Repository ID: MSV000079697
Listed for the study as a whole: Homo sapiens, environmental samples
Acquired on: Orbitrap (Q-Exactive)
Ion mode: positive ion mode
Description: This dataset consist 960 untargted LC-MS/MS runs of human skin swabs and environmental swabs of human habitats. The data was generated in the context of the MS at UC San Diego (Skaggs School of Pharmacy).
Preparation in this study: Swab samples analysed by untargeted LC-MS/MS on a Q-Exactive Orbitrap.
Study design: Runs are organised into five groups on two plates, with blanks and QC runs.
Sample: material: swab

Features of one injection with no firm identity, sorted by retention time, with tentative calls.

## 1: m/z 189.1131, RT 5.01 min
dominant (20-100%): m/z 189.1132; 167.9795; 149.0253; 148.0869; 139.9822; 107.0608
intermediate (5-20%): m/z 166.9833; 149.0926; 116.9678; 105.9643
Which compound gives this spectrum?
Composition C10H13N4+; not identified further. This scan alone may not settle the call.

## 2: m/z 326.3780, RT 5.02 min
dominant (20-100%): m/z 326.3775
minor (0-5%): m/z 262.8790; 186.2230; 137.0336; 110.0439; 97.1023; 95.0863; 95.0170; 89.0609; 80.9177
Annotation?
Composition C22H48N+; not identified further.

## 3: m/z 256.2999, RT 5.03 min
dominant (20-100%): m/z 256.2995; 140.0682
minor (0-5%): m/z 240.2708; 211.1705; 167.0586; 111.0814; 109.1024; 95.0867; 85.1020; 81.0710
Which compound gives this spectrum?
Composition C17H38N+; not identified further. This scan alone may not settle the call.
